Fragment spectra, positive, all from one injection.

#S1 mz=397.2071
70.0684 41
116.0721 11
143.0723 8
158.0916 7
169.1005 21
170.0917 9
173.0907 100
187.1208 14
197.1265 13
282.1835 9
Best ion formula, uncertain: C18H29N4O6+. The call may need more than this one scan. RT 8.6 min.

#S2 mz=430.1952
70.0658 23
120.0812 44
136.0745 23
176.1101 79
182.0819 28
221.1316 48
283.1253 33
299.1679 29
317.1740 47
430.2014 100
By mass alone: 120.0812 C8H10N+, 70.0658 C4H8N+. Often a marker: 120.0812 (phenylalanine immonium), 70.0658 (proline immonium); isomers are possible. No confident formula. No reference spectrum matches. RT 8.6 min.

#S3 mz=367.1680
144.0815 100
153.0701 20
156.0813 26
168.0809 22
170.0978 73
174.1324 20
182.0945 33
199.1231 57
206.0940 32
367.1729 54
By mass alone: 156.0813 C11H10N+, 144.0815 C10H10N+. No confident formula. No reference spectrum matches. RT 8.6 min.

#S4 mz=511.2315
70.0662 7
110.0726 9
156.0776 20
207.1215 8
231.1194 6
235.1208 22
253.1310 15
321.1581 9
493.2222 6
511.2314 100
Precursor loses H2O to 493.2222. By mass alone: 70.0662 C4H8N+. Often a marker: 70.0662 (proline immonium); isomers are possible. No confident formula. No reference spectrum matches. RT 8.6 min.

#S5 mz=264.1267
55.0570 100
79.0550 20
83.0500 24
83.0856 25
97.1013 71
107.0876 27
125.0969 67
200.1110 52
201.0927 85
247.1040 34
Precursor loses CH2O2 + H2O to 200.1110. By mass alone: 125.0969 C8H13O+, 97.1013 C7H13+, 83.0856 C6H11+, 83.0500 C5H7O+, 79.0550 C6H7+. No confident formula. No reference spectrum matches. RT 8.6 min.

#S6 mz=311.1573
70.0660 6 C4H8N+
86.0972 6 C5H12N+
117.0336 4 C8H5O+
120.0838 4
121.0657 5 C8H9O+
140.0658 6
207.0327 21
212.0888 75 C8H15NNaO4+
221.0805 10
311.1562 100 precursor
Ion C13H24N2NaO5+, likely [M+Na]+ of C13H24N2O5; structure open. (p = 0.88). RT 8.6 min.

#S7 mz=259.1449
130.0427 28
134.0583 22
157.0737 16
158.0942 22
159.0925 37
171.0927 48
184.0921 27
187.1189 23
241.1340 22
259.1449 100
Best ion formula, uncertain: C15H19N2O2+. RT 8.6 min.

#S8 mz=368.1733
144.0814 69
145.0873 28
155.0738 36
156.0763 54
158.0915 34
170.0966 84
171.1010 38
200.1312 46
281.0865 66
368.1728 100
By mass alone: 170.0966 C12H12N+, 144.0814 C10H10N+. No confident formula. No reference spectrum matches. RT 8.6 min.

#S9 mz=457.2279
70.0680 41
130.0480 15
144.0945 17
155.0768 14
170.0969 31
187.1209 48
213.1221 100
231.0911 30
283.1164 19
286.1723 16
By mass alone: 170.0969 C12H12N+. No confident formula. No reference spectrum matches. RT 8.6 min.

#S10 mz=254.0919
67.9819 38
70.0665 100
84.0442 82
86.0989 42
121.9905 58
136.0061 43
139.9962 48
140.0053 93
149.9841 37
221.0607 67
By mass alone: 84.0442 C4H6NO+. Often a marker: 84.0442 (glutamate or glutamine fragment); isomers are possible. No confident formula. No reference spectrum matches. RT 8.7 min.

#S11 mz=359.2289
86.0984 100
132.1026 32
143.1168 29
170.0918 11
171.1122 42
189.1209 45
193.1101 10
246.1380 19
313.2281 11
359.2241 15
Best ion formula, uncertain: C16H31N4O5+. RT 8.7 min.

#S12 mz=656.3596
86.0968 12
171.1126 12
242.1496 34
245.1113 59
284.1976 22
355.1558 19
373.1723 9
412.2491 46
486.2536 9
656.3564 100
By mass alone: 86.0968 C5H12N+. Often a marker: 86.0968 (leucine or isoleucine immonium); isomers are possible. No confident formula. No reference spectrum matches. RT 8.7 min.

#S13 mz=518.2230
70.0674 20
84.0447 6 C4H6NO+
129.0648 6
182.0811 11 C9H12NO3+
195.0758 6 C9H11N2O3+
240.0950 9 C5H14N5O6+
240.1102 5 C9H14N5O3+
279.1318 100
337.1410 4
Ion C24H32N5O8+, likely [M+H]+ of C24H31N5O8; structure open. (p = 0.88). RT 8.7 min.
Candidates for C24H31N5O8 [M+H]+, with the chance of each: NC(=O)CCC(NC(=O)C1CCC(=O)N1)C(=O)N1CCCC1C(=O)NC(Cc1ccc(O)cc1)C(=O)O (in silico), p=17% | none of these, p=83%

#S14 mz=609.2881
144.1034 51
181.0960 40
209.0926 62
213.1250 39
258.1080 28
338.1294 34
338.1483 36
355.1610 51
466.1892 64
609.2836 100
No confident formula. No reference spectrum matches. RT 8.7 min.

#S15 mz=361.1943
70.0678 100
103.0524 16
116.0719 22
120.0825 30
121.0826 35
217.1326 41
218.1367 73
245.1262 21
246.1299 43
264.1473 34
The ion is C19H26N3O4+. What was isolated is the M+1 isotope of that ion. RT 8.7 min.

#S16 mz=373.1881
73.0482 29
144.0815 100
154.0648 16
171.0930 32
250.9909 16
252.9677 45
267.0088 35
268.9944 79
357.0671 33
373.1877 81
By mass alone: 144.0815 C10H10N+. No confident formula. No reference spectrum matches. RT 8.7 min.

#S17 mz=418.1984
70.0658 15 C4H8N+
71.0498 16 C4H7O+
86.0957 24 C5H12N+
128.0702 100 C6H10NO2+
170.0968 13 C12H12N+
240.1018 12 C15H14NO2+
263.1317 22 C18H17NO+•
275.1363 23
303.1248 20
400.1613 29 C21H24N2O6+•
Best ion formula, uncertain: C21H28N3O6+. (p = 0.57). RT 8.8 min.
Candidates for C21H27N3O6 [M+H]+, with the chance of each: O=C(O)CN1CCCC1C(=O)NC(Cc1ccccc1)C(=O)N1CCCC1C(=O)O, p=31% | none of these, p=69%

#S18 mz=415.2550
70.0676 95
72.0832 29
157.0970 60 C7H13N2O2+
159.1106 54
167.0810 63 C8H11N2O2+
185.0929 59 C8H13N2O3+
229.1523 41
266.1497 42 C13H20N3O3+
284.1583 36
415.2539 100 precursor
Best ion formula, uncertain: C19H35N4O6+. (p = 0.57). RT 8.8 min.
Candidates for C19H34N4O6 [M+H]+, with the chance of each: CCC(C)C(NC(=O)C1CCCN1C(=O)C(NC(=O)C(N)CO)C(C)C)C(=O)O, p=15% | none of these, p=85%

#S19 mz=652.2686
234.0834 2
262.0819 3
381.1512 6
409.1451 3
427.1617 6
506.2024 2
524.2078 16
607.2471 16 C28H36N6NaO8+
635.2375 3
652.2661 100 precursor
Tentatively NC(=O)CCC(NC(=O)C1CCCN1C(=O)C(Cc1ccccc1)NC(=O)C(CCC(N)=O)NC(=O)C1CCC(=O)N1)C(=O)O or a related isomer (C29H39N7O9, [M+Na]+). Class: Polypeptides. This ion alone may not settle the call. (p = 0.66). RT 8.8 min.

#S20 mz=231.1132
115.0537 10 C9H7+
143.0734 72 C10H9N+•
143.9457 11
144.0807 38 C10H10N+
157.0849 8
158.0958 100 C11H12N+
167.0682 14
168.0798 26 C12H10N+
169.0824 8
185.1007 11
Likely Tetrahydroharman-3-carboxylic acid, CC1NC(C(=O)O)Cc2c1[nH]c1ccccc21 or a close isomer (C13H14N2O2, [M+H]+). Class: Harmala alkaloids. (p = 0.82). RT 8.8 min.
Candidates for C13H14N2O2 [M+H]+, with the chance of each: Tetrahydroharman-3-carboxylic acid, CC1NC(C(=O)O)Cc2c1[nH]c1ccccc21, p=41% | none of these, p=59%

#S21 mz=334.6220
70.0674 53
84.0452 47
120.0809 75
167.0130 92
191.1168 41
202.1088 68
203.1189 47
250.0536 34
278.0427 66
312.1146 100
By mass alone: 120.0809 C8H10N+, 84.0452 C4H6NO+. Often a marker: 120.0809 (phenylalanine immonium), 84.0452 (glutamate or glutamine fragment); isomers are possible. No confident formula. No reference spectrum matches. RT 8.8 min.

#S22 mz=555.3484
70.0671 14
211.1444 16 C11H19N2O2+
213.1298 25
214.1237 20 C14H16NO+
229.1574 13
244.1364 18
246.1490 20 C15H20NO2+
310.2092 21 C11H28N5O5+
442.2495 21
555.3539 100 precursor
Best ion formula, uncertain: C26H47N6O7+. (p = 0.54). RT 8.8 min.

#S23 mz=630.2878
70.0673 7
120.0811 9 C8H10N+
130.0492 6 C5H8NO3+
147.0764 16 C5H11N2O3+
227.1013 9
240.0982 8
244.1296 100
387.1653 9
391.1996 21
630.2886 34 precursor
Likely NC(=O)CCC(NC(=O)C1CCCN1C(=O)C(Cc1ccccc1)NC(=O)C(CCC(N)=O)NC(=O)C1CCC(=O)N1)C(=O)O or a close isomer (C29H39N7O9, [M+H]+). Class: Polypeptides. (p = 0.72). RT 8.8 min.
Candidates for C29H39N7O9 [M+H]+, with the chance of each: NC(=O)CCC(NC(=O)C1CCCN1C(=O)C(Cc1ccccc1)NC(=O)C(CCC(N)=O)NC(=O)C1CCC(=O)N1)C(=O)O, p=72% | none of these, p=28%

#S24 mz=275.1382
144.0800 70 C10H10N+
167.0728 100 C12H9N+•
168.0767 42
170.0610 99 C11H8NO+
171.0873 70
200.0895 59
201.1075 49
210.0925 91 C14H12NO+
228.1034 44 C14H14NO2+
257.1261 74
Ion C15H19N2O3+, likely [M+H]+ of C15H18N2O3; structure open. (p = 0.77). RT 8.8 min.

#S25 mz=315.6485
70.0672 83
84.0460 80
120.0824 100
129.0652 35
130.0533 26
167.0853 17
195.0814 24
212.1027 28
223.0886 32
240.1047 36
No confident formula. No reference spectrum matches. RT 8.8 min.

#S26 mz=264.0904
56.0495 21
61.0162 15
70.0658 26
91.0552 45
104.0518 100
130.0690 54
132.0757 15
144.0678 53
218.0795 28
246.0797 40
Precursor loses H2O to 246.0797. By mass alone: 91.0552 C7H7+, 70.0658 C4H8N+, 56.0495 C3H6N+. Often a marker: 91.0552 (benzyl or tropylium), 70.0658 (proline immonium); isomers are possible. No confident formula. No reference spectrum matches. RT 8.8 min.

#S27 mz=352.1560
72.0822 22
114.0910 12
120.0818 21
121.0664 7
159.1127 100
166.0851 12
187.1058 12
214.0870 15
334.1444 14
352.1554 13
Precursor loses H2O to 334.1444. By mass alone: 120.0818 C8H10N+. Often a marker: 120.0818 (phenylalanine immonium); isomers are possible. No confident formula. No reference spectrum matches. RT 8.8 min.

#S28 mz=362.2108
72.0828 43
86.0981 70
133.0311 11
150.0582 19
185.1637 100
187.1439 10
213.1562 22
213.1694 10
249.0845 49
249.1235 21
Ion C16H32N3O4S+, likely [M+H]+ of C16H31N3O4S; structure open. RT 8.9 min.

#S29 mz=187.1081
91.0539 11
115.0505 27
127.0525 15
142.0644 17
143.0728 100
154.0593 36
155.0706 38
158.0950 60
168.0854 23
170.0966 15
Best ion formula, uncertain: C8H15N2O3+. May be an in-source fragment. Some main peaks are unassigned, so the spectrum may be mixed. RT 8.9 min.

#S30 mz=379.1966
72.0823 25
120.0785 12
127.0849 27
141.1021 28 C7H13N2O+
152.0690 8
168.1132 9 C8H14N3O+
169.0951 21
186.1251 100
214.1193 25 C9H16N3O3+
345.1318 12
Tentatively Asn-Val-Phe, CC(C)C(NC(=O)C(N)CC(N)=O)C(=O)NC(Cc1ccccc1)C(=O)O or a related isomer (C18H26N4O5, [M+H]+). Class: Polypeptides. (p = 0.63). RT 8.9 min.
Candidates for C18H26N4O5 [M+H]+, with the chance of each: Asn-Val-Phe, CC(C)C(NC(=O)C(N)CC(N)=O)C(=O)NC(Cc1ccccc1)C(=O)O, p=63% | none of these, p=37%

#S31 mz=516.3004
72.0823 15
86.0986 31
185.1688 10
187.1067 86
189.1268 15 C13H17O+
213.1589 20 C11H21N2O2+
215.1019 99 C9H15N2O4+
328.1875 100 C15H26N3O5+
427.2536 61 C20H35N4O6+
516.2963 15
Best ion formula, uncertain: C23H42N5O8+. (p = 0.54). RT 8.9 min.
Candidates for C23H41N5O8 [M+H]+, with the chance of each: CC(C)CC(NC(=O)C(CC(C)C)NC(=O)C(CC(=O)O)NC(=O)C(N)C(C)C)C(=O)NCC(=O)O, p=29% | none of these, p=71%

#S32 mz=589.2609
70.0673 10
120.0813 9 C8H10N+
130.0506 6 C5H8NO3+
147.0766 18 C5H11N2O3+
227.1009 10
244.1294 100 C10H18N3O4+
391.1982 8
589.2620 24 precursor
Likely NC(=O)CCC(NC(=O)C1CCCN1C(=O)C(Cc1ccccc1)NC(=O)C(CO)NC(=O)C1CCC(=O)N1)C(=O)O or a close isomer (C27H36N6O9, [M+H]+). (p = 0.75). RT 8.9 min.
Candidates for C27H36N6O9 [M+H]+, with the chance of each: NC(=O)CCC(NC(=O)C1CCCN1C(=O)C(Cc1ccccc1)NC(=O)C(CO)NC(=O)C1CCC(=O)N1)C(=O)O, p=75% | none of these, p=25%

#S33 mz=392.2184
70.0673 44
91.0572 6
119.0484 10 C8H7O+
136.0773 29
149.0218 29
150.0256 16
229.1536 100 C11H21N2O3+
233.1382 7 C11H21O5+
261.1209 12
346.1357 6
Tentatively Tyr-Pro-Ile, CCC(C)C(NC(=O)C1CCCN1C(=O)C(N)Cc1ccc(O)cc1)C(=O)O or a related isomer (C20H29N3O5, [M+H]+). (p = 0.51). RT 8.9 min.
Candidates for C20H29N3O5 [M+H]+, with the chance of each: Tyr-Pro-Ile, CCC(C)C(NC(=O)C1CCCN1C(=O)C(N)Cc1ccc(O)cc1)C(=O)O, p=9% | Tyr-Pro-Leu, CC(C)CC(NC(=O)C1CCCN1C(=O)C(N)Cc1ccc(O)cc1)C(=O)O, p=4% | none of these, p=87%

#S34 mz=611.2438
340.1253 2
386.1288 4
465.1798 2 C24H25N4O6+
483.1796 16
527.2418 3
566.2216 16 C26H33N5NaO8+
593.1865 2
594.2130 6 C27H33N5NaO9+
609.2992 2
611.2433 100 precursor
Tentatively NC(=O)CCC(NC(=O)C1CCCN1C(=O)C(Cc1ccccc1)NC(=O)C(CO)NC(=O)C1CCC(=O)N1)C(=O)O or a related isomer (C27H36N6O9, [M+Na]+). This ion alone may not settle the call. (p = 0.64). RT 8.9 min.

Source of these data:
Source given for the study: vinegar
Acquired on: Agilent 5977B,  TripleTOF5600
Material: commercial vinegar
Data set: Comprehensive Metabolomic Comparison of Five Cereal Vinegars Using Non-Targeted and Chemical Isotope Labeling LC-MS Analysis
